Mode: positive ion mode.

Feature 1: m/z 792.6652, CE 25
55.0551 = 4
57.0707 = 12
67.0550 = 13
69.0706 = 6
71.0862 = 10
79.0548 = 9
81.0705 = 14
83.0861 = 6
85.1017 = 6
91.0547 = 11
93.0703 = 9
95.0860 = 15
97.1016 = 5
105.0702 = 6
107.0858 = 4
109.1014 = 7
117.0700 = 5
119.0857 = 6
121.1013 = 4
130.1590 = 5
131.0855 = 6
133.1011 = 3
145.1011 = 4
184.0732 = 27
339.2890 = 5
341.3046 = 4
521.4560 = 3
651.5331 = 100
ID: Fragments with one fitting formula: 105.0702 C8H9+, 95.0860 C7H11+, 93.0703 C7H9+, 91.0547 C7H7+, 85.1017 C6H13+, 83.0861 C6H11+, 81.0705 C6H9+, 79.0548 C6H7+, 71.0862 C5H11+, 69.0706 C5H9+, 67.0550 C5H7+, 57.0707 C4H9+. Formula: undetermined. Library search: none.

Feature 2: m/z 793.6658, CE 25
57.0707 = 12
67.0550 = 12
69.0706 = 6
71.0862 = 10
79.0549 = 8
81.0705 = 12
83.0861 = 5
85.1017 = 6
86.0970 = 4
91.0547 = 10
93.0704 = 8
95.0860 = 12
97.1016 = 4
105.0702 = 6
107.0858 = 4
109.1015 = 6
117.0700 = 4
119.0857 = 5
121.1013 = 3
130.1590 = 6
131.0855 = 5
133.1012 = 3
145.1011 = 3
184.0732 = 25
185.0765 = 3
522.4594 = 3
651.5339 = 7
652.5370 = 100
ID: Fragments with one fitting formula: 109.1015 C8H13+, 105.0702 C8H9+, 95.0860 C7H11+, 93.0704 C7H9+, 91.0547 C7H7+, 85.1017 C6H13+, 83.0861 C6H11+, 81.0705 C6H9+, 79.0549 C6H7+, 71.0862 C5H11+, 69.0706 C5H9+, 67.0550 C5H7+, 57.0707 C4H9+. Formula: undetermined. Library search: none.

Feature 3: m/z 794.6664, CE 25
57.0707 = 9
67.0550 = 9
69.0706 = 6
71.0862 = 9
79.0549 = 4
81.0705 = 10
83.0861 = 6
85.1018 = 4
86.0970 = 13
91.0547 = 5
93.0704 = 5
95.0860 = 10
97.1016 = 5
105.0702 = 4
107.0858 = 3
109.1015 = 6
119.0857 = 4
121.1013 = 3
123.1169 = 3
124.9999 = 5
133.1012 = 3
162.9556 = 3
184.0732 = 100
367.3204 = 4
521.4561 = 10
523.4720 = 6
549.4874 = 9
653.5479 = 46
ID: Fragments with one fitting formula: 109.1015 C8H13+, 97.1016 C7H13+, 95.0860 C7H11+, 91.0547 C7H7+, 86.0970 C5H12N+, 83.0861 C6H11+, 81.0705 C6H9+, 71.0862 C5H11+, 69.0706 C5H9+, 67.0550 C5H7+, 57.0707 C4H9+. Formula: undetermined. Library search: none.

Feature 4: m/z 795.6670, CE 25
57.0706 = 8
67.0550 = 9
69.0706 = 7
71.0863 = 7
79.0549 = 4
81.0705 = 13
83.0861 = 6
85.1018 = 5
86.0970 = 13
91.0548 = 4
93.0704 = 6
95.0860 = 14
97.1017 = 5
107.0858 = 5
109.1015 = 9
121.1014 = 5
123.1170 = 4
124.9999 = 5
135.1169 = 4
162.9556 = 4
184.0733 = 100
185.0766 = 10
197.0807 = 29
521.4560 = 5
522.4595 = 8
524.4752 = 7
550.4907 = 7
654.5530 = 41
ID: Fragments with one fitting formula: 109.1015 C8H13+, 95.0860 C7H11+, 93.0704 C7H9+, 86.0970 C5H12N+, 83.0861 C6H11+, 81.0705 C6H9+, 71.0863 C5H11+, 69.0706 C5H9+, 67.0550 C5H7+, 57.0706 C4H9+. Formula: undetermined. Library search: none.

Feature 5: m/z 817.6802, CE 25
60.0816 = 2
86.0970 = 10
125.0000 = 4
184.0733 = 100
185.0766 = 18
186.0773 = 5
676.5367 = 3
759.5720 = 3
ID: Tentative composition C46H94N2O7P+. Another ion of the same compound would help confirm this.

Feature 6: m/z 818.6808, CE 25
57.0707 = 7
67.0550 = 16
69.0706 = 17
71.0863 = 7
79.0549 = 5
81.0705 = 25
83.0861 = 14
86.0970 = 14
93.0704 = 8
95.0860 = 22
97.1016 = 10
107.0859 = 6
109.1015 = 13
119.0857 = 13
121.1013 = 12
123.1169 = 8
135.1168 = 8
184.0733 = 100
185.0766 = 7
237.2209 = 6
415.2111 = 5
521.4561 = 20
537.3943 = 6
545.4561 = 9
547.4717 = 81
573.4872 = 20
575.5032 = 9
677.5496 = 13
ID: Fragments with one fitting formula: 109.1015 C8H13+, 107.0859 C8H11+, 97.1016 C7H13+, 95.0860 C7H11+, 93.0704 C7H9+, 86.0970 C5H12N+, 83.0861 C6H11+, 81.0705 C6H9+, 79.0549 C6H7+, 71.0863 C5H11+, 69.0706 C5H9+, 67.0550 C5H7+, 57.0707 C4H9+. Formula: undetermined. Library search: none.

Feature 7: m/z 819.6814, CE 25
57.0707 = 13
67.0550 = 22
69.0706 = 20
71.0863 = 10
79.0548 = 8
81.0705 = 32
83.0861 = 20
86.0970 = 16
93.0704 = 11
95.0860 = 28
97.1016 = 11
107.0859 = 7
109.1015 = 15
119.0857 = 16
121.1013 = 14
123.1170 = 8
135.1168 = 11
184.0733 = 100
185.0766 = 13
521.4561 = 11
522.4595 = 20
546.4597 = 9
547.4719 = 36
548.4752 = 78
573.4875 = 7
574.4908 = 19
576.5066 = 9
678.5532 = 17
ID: Fragments with one fitting formula: 109.1015 C8H13+, 107.0859 C8H11+, 97.1016 C7H13+, 95.0860 C7H11+, 93.0704 C7H9+, 86.0970 C5H12N+, 83.0861 C6H11+, 81.0705 C6H9+, 79.0548 C6H7+, 71.0863 C5H11+, 69.0706 C5H9+, 67.0550 C5H7+, 57.0707 C4H9+. Formula: undetermined. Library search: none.

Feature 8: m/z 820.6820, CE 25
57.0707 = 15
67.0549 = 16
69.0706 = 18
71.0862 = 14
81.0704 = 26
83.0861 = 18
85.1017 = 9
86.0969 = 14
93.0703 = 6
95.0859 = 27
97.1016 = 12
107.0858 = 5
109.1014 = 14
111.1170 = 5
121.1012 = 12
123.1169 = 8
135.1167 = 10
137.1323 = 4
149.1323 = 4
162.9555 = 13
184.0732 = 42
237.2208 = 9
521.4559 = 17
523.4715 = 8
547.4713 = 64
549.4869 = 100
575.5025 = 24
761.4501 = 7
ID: Fragments with one fitting formula: 97.1016 C7H13+, 95.0859 C7H11+, 93.0703 C7H9+, 86.0969 C5H12N+, 85.1017 C6H13+, 83.0861 C6H11+, 81.0704 C6H9+, 71.0862 C5H11+, 69.0706 C5H9+, 67.0549 C5H7+, 57.0707 C4H9+. Formula: undetermined. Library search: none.

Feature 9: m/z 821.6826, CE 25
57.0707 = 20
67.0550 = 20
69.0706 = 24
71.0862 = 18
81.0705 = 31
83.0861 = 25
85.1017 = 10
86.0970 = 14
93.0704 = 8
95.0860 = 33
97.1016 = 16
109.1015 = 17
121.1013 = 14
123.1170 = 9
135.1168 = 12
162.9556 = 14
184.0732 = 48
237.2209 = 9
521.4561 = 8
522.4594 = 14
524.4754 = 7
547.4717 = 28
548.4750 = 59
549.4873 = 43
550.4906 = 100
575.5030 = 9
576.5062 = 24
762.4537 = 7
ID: Fragments with one fitting formula: 109.1015 C8H13+, 97.1016 C7H13+, 95.0860 C7H11+, 93.0704 C7H9+, 86.0970 C5H12N+, 85.1017 C6H13+, 83.0861 C6H11+, 81.0705 C6H9+, 71.0862 C5H11+, 69.0706 C5H9+, 67.0550 C5H7+, 57.0707 C4H9+. Formula: undetermined. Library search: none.

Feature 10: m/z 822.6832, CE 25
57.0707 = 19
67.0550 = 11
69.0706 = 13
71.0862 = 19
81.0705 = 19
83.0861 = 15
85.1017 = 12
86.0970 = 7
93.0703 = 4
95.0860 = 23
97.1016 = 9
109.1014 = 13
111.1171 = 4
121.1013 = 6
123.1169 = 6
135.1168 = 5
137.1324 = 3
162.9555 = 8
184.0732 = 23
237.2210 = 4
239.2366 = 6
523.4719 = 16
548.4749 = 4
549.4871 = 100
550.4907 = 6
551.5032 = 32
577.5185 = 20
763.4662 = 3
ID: Fragments with one fitting formula: 97.1016 C7H13+, 95.0860 C7H11+, 86.0970 C5H12N+, 85.1017 C6H13+, 83.0861 C6H11+, 81.0705 C6H9+, 71.0862 C5H11+, 69.0706 C5H9+, 67.0550 C5H7+, 57.0707 C4H9+. Formula: undetermined. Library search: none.

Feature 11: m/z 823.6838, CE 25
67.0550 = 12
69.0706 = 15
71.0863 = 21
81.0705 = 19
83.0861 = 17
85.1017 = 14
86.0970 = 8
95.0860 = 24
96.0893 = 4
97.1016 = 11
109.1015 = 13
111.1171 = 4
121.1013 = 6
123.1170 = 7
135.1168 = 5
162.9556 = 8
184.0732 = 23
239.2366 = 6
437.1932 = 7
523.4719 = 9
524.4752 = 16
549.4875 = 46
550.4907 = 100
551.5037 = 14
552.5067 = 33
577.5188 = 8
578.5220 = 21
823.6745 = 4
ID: Fragments with one fitting formula: 109.1015 C8H13+, 97.1016 C7H13+, 95.0860 C7H11+, 86.0970 C5H12N+, 85.1017 C6H13+, 83.0861 C6H11+, 81.0705 C6H9+, 71.0863 C5H11+, 69.0706 C5H9+, 67.0550 C5H7+. Formula: undetermined. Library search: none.

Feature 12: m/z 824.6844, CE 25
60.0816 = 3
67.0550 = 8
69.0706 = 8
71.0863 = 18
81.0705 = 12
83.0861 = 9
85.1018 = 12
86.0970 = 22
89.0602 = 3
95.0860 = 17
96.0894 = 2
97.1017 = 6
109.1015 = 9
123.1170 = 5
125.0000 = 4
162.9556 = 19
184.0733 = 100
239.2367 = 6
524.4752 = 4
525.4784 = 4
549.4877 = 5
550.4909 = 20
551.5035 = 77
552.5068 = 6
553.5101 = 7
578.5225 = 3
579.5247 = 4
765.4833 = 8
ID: Fragments with one fitting formula: 109.1015 C8H13+, 97.1017 C7H13+, 95.0860 C7H11+, 86.0970 C5H12N+, 85.1018 C6H13+, 83.0861 C6H11+, 81.0705 C6H9+, 71.0863 C5H11+, 69.0706 C5H9+, 67.0550 C5H7+. Formula: undetermined. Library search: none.

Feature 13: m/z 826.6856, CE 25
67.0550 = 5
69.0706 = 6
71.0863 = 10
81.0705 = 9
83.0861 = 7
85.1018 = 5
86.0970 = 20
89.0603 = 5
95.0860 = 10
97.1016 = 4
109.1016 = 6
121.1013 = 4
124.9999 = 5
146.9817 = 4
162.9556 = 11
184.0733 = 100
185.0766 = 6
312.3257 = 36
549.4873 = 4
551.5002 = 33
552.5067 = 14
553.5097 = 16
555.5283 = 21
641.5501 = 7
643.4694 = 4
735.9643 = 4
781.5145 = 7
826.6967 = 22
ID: Fragments with one fitting formula: 109.1016 C8H13+, 95.0860 C7H11+, 89.0603 C4H9O2+, 86.0970 C5H12N+, 85.1018 C6H13+, 83.0861 C6H11+, 81.0705 C6H9+, 71.0863 C5H11+, 69.0706 C5H9+, 67.0550 C5H7+. Formula: undetermined. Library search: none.

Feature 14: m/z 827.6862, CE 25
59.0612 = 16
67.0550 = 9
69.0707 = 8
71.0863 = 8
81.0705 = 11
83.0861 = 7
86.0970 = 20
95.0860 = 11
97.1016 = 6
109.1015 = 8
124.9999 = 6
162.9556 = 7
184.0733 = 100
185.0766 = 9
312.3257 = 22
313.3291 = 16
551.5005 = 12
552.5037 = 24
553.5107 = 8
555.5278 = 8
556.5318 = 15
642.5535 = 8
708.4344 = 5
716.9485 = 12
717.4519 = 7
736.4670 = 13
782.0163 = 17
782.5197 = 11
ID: Fragments with one fitting formula: 109.1015 C8H13+, 97.1016 C7H13+, 95.0860 C7H11+, 86.0970 C5H12N+, 83.0861 C6H11+, 81.0705 C6H9+, 71.0863 C5H11+, 69.0707 C5H9+, 67.0550 C5H7+, 59.0612 C2H7N2+. Formula: undetermined. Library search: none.

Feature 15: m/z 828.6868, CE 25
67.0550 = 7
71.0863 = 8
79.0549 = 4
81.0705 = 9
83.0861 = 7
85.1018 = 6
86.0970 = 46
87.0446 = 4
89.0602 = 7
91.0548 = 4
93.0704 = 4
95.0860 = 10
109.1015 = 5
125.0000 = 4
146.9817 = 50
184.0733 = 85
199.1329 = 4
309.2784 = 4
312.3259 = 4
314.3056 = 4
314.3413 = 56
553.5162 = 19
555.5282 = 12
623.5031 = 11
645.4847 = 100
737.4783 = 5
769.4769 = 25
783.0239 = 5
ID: Fragments with one fitting formula: 95.0860 C7H11+, 89.0602 C4H9O2+, 86.0970 C5H12N+, 85.1018 C6H13+, 83.0861 C6H11+, 81.0705 C6H9+, 71.0863 C5H11+, 67.0550 C5H7+. Formula: undetermined. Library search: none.

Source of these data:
Sample origin: Mus musculus
Instrument: Thermo Q Exactive Plus Orbitrap
Study design: Mice were orally gavaged weekly for 12 weeks with 50 nm nanoplastic or 500 nm microplastic polystyrene particles, or PBS as control. Liver lipidomics was used to assess changes in hepatic lipid metabolism after particle ingestion.
Preparation in this study: Liver homogenized in water, extracted with CHCl3/MeOH with internal standards, phase separation with ammonium acetate; direct infusion ESI positive on Q Exactive Plus, LipidXplorer quantification.
Material: liver
Time: 12 weeks
Treatment: vehicle (PBS)
Run details: sample source: Liver
Title: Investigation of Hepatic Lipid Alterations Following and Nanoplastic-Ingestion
